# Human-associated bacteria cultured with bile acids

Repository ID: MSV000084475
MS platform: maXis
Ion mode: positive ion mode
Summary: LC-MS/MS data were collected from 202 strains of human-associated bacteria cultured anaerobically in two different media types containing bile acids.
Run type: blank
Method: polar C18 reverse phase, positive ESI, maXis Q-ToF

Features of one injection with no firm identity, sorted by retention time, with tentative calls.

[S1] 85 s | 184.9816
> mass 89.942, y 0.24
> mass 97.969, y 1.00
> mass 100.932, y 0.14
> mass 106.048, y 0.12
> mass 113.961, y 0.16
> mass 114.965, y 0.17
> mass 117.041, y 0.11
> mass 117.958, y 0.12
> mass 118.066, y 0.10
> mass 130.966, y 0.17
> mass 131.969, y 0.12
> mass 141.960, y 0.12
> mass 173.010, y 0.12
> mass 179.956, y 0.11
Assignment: Likely inorganic or metal-containing ion.

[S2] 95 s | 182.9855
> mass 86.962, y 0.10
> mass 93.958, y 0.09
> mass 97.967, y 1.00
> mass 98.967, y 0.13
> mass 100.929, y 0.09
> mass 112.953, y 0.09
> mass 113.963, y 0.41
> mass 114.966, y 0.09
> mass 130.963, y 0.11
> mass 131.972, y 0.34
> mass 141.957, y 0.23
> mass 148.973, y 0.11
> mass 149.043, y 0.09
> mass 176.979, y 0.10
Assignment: Likely inorganic or metal-containing ion.

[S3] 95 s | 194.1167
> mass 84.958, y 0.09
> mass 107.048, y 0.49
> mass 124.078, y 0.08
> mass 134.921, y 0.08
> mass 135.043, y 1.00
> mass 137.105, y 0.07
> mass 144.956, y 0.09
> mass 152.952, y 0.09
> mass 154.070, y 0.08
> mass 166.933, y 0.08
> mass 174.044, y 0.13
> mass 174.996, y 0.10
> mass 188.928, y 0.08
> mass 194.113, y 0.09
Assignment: Best ion formula, uncertain: C11H16NO2+.
Peak formulas, by exact mass: 135.043 C8H7O2+ loss of C3H9N; 107.048 C7H7O+ loss of C4H9NO

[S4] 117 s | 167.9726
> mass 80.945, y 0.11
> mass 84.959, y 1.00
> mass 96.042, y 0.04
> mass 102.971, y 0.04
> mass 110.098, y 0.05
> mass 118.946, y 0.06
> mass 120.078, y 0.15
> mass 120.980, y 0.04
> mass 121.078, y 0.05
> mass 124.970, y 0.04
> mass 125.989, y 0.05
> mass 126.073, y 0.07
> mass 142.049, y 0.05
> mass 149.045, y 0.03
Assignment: Likely calcium adduct ion: CaC5H4O4+.

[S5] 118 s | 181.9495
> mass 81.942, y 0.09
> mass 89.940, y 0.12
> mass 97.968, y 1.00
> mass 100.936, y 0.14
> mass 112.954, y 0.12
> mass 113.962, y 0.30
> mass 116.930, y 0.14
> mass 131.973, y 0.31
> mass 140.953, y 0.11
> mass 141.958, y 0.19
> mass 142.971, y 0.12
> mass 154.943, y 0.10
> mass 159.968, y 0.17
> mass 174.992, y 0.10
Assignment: Likely inorganic or metal-containing ion.

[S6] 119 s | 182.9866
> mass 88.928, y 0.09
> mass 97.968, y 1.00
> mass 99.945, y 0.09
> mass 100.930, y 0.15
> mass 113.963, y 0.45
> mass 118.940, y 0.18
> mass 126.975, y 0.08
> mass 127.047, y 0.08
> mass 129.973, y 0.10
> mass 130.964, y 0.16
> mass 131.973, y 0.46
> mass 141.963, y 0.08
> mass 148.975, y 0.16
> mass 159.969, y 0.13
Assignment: Likely inorganic or metal-containing ion.

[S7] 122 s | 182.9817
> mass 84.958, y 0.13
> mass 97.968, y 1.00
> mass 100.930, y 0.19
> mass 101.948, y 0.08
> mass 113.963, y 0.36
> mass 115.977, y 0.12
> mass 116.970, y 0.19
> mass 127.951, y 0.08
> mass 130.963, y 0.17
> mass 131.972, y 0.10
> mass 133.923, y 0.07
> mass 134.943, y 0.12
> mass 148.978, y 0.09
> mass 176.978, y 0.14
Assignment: Likely inorganic or metal-containing ion.

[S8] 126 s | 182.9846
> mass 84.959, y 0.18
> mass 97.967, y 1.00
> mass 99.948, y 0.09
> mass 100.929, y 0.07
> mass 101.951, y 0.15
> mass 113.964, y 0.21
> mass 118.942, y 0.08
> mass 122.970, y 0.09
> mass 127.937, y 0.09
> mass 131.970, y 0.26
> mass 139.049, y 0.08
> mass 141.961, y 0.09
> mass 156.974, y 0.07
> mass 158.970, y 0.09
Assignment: Likely inorganic or metal-containing ion.

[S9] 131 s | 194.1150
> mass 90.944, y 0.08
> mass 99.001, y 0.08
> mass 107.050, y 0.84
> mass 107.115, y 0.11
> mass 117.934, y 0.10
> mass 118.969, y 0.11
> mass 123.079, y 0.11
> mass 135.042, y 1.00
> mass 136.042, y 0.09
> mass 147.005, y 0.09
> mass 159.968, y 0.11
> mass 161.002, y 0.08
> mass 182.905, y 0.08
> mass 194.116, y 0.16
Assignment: Best ion formula, uncertain: C9H17NNaO2+.
Peak formulas, by exact mass: 194.116 C9H17NNaO2+ precursor; 135.042 C6H8NaO2+ loss of C3H9N; 123.079 C6H12NaO+ loss of C3H5NO; 107.050 C7H7O+ loss of C2H10NNaO

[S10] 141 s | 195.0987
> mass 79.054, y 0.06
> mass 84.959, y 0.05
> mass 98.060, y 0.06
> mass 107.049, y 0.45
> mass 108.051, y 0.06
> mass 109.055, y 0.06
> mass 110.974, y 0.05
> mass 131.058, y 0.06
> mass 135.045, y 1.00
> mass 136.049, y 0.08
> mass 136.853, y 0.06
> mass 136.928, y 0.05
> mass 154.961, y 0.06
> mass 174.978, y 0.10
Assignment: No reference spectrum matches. No confident formula.

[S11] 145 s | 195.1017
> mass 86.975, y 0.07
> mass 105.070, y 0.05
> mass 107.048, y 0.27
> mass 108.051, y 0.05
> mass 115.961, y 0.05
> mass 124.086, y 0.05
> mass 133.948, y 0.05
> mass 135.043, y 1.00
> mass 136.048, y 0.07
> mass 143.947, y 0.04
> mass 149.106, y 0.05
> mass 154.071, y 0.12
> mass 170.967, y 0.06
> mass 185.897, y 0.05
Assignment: Composition C11H15O3+; not identified further. A better scan would help confirm this.

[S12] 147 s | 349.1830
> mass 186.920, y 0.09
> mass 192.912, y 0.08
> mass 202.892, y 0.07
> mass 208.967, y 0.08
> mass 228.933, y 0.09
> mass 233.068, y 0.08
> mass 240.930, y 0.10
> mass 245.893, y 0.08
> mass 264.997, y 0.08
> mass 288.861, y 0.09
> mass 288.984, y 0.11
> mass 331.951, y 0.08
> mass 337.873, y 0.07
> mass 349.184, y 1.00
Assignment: Best ion formula, uncertain: C18H23F2N4O+. A better scan would help confirm this.

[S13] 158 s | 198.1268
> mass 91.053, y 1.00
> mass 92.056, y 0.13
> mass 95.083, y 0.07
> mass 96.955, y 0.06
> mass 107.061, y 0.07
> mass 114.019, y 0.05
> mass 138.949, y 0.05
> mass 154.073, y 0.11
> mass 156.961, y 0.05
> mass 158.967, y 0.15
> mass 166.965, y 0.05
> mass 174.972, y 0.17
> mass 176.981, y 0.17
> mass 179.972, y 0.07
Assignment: Composition C14H16N+; not identified further. A better scan would help confirm this.

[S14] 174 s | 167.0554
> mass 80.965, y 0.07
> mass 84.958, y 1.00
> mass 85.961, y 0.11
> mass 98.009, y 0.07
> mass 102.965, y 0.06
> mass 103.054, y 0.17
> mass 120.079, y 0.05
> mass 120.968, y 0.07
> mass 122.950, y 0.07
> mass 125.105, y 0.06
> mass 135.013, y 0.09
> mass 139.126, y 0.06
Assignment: Best ion formula, uncertain: C5H11O6+. A better scan would help confirm this. Much of the strong signal is not assigned to this ion.

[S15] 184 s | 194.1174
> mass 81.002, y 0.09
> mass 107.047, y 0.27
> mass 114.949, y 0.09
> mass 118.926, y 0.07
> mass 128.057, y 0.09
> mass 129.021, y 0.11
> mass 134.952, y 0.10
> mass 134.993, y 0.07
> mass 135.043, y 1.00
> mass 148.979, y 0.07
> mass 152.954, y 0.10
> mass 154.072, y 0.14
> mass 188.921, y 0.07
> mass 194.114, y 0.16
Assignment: Composition C11H16NO2+; not identified further.

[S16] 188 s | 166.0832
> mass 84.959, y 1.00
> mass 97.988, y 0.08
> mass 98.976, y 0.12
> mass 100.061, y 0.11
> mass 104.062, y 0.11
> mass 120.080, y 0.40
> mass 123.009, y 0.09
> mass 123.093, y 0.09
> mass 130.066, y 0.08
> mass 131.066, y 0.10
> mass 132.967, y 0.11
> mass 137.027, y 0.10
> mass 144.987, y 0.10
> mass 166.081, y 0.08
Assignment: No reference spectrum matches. No confident formula.

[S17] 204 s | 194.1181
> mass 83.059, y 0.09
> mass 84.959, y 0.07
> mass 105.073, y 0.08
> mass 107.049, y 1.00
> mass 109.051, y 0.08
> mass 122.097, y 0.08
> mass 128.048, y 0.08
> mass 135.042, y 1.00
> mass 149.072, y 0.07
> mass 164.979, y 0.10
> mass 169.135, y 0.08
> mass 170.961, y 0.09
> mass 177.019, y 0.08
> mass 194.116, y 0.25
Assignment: Composition C11H16NO2+; not identified further. A better scan would help confirm this.

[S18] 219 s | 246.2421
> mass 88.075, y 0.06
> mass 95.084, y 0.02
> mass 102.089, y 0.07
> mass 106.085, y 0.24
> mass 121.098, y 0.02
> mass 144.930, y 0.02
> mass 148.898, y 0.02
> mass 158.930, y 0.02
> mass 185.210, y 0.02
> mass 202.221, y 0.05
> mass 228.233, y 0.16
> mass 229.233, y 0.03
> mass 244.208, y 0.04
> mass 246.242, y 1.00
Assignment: Best ion formula, uncertain: C14H32NO2+.
Candidates, with the chance of each: Myristic acid, CCCCCCCCCCCCCC(=O)O as [M+NH4]+ 0.24; 2-[decyl(2-hydroxyethyl)amino]ethanol, CCCCCCCCCCN(CCO)CCO as [M+H]+ 0.12; not listed 0.64
Peak formulas, by exact mass: 246.242 C14H32NO2+ precursor; 228.233 C14H30NO+ loss of H2O; 106.085 C4H12NO2+ loss of C10H20

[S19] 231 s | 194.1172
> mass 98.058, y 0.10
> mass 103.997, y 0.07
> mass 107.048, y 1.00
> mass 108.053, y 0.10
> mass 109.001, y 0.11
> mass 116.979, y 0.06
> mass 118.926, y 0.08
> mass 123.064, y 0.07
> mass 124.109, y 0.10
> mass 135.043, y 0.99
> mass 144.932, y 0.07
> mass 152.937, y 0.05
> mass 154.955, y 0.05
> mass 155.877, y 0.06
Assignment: Composition C11H16NO2+; not identified further. A better scan would help confirm this.

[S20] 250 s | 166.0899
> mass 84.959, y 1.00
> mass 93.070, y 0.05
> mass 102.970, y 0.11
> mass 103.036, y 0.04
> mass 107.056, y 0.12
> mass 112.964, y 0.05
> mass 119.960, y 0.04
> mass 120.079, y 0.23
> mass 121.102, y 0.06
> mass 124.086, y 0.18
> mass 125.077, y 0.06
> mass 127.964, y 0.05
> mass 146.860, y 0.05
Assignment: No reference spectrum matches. No confident formula.

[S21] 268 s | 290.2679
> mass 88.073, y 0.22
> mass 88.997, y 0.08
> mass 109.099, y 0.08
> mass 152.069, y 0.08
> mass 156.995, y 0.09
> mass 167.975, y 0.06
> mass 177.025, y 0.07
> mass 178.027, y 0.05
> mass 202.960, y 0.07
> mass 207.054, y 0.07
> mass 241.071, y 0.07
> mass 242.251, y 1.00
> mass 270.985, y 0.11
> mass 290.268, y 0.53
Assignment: Composition C16H36NO3+; not identified further. A better scan would help confirm this. Much of the strong signal is not assigned to this ion.

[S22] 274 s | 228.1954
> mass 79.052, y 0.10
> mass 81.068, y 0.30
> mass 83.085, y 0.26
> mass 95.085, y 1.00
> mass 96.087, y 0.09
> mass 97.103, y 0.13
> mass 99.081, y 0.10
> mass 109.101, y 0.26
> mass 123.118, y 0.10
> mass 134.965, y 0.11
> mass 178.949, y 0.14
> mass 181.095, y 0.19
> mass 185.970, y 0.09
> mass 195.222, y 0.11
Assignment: Composition C13H26NO2+; not identified further. A better scan would help confirm this.
Peak formulas, by exact mass: 109.101 C8H13+ loss of C5H13NO2; 99.081 C6H11O+ loss of C7H15NO; 95.085 C7H11+ loss of C6H15NO2; 83.085 C6H11+ loss of C7H15NO2

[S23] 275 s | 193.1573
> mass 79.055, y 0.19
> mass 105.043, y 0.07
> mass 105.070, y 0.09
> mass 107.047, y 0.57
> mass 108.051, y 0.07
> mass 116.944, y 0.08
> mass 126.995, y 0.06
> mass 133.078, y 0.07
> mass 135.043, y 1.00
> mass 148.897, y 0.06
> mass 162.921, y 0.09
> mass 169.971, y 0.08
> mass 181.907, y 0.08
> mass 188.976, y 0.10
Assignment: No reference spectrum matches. No confident formula. Small ions: 105.070 C8H9+.

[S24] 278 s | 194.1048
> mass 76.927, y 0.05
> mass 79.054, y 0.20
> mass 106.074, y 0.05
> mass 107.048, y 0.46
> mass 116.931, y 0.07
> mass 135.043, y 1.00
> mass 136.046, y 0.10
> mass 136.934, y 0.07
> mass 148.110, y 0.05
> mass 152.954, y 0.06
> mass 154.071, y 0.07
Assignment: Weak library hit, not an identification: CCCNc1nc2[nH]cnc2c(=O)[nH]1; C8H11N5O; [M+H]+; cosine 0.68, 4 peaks. No confident formula.

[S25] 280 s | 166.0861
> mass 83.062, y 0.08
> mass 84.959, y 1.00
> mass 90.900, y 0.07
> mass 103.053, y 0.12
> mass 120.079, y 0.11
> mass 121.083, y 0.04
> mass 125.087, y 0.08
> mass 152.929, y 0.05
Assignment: Composition C9H12NO2+; not identified further. A better scan would help confirm this. Much of the strong signal is not assigned to this ion.

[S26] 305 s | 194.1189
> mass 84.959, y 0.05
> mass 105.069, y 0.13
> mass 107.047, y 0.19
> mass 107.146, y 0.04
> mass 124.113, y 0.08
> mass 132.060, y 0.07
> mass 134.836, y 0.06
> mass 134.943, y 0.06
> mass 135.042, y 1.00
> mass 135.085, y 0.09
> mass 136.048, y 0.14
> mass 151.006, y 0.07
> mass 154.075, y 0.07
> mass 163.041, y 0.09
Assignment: Composition C11H16NO2+; not identified further. A better scan would help confirm this. Much of the strong signal is not assigned to this ion.

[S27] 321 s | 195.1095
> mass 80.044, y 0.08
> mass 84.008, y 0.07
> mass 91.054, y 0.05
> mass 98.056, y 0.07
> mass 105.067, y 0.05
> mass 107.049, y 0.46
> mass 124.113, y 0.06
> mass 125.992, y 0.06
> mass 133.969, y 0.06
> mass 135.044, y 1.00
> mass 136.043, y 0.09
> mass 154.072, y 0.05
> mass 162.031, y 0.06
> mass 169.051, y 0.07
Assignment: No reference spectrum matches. No confident formula. Small ions: 124.113 C8H14N+.

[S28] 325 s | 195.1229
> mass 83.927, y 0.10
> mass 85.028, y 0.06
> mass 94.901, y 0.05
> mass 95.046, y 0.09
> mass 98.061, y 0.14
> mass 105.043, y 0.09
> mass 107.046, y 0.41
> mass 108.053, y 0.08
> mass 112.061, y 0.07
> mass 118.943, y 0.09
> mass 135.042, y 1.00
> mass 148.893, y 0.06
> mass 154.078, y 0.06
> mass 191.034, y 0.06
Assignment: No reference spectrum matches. No confident formula. Small ions: 98.061 C5H8NO+.

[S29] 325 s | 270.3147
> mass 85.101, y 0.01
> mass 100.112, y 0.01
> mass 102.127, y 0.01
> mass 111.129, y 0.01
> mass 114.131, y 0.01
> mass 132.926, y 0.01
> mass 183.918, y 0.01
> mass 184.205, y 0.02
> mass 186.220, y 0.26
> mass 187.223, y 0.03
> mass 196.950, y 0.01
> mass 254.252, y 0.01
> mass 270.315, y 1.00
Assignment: Composition C18H40N+; not identified further. A better scan would help confirm this.
